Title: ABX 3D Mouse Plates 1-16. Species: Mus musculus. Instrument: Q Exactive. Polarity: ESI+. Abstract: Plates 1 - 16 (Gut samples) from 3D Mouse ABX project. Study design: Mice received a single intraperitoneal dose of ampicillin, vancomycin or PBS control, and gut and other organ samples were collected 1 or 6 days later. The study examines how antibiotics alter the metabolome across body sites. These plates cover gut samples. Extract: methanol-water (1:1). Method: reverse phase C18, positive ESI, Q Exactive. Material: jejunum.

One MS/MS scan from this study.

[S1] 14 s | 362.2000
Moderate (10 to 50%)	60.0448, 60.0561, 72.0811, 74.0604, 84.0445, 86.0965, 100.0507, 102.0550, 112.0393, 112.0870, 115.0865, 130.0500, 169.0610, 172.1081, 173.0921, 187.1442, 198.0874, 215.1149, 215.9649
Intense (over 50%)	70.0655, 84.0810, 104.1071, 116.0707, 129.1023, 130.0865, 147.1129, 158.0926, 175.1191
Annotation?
Fragments with one fitting formula: 158.0926 C6H12N3O2+, 147.1129 C6H15N2O2+, 130.0865 C6H12NO2+, 130.0500 C5H8NO3+, 129.1023 C6H13N2O+, 116.0707 C5H10NO2+, 115.0865 C5H11N2O+, 112.0870 C5H10N3+, 112.0393 C5H6NO2+, 104.1071 C5H14NO+, 102.0550 C4H8NO2+, 100.0507 C3H6N3O+, 86.0965 C5H12N+, 84.0810 C5H10N+, 84.0445 C4H6NO+, 74.0604 C3H8NO+, 72.0811 C4H10N+, 70.0655 C4H8N+, 60.0448 C2H6NO+. Possible markers: 104.1071 (choline), 86.0965 (leucine or isoleucine immonium), 84.0810 (lysine or pipecolate immonium). No confident formula. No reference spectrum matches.
